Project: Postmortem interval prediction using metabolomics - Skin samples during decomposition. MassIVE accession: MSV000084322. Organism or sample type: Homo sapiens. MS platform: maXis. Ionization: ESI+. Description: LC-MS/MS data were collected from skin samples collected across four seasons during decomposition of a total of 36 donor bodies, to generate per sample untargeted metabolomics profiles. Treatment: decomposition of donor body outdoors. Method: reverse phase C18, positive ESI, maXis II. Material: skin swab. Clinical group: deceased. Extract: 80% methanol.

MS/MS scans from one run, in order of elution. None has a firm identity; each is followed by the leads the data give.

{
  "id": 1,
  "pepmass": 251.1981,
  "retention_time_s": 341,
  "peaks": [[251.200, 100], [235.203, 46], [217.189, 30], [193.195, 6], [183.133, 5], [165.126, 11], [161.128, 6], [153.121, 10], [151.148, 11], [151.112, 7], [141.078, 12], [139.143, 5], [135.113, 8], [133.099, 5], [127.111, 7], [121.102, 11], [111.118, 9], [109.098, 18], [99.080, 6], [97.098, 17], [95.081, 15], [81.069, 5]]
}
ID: Tentative composition C16H27O2+. A better scan would help confirm this. Much of the strong signal is not assigned to this ion.

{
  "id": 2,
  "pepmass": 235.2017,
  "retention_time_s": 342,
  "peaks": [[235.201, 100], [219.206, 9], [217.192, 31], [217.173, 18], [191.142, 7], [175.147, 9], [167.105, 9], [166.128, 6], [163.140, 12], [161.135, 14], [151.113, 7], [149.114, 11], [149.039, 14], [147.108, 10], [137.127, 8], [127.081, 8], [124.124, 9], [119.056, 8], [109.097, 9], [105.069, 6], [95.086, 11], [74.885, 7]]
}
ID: Neutral losses: H2O to 217.192. No confident formula. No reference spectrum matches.

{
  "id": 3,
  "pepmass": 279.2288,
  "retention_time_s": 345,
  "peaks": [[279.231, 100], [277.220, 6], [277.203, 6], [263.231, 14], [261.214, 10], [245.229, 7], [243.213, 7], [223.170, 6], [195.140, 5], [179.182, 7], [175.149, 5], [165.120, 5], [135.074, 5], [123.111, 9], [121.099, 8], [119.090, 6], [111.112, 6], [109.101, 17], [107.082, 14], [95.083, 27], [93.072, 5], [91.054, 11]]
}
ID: Ion formula C18H31O2+; adduct and structure open. A better scan would help confirm this.
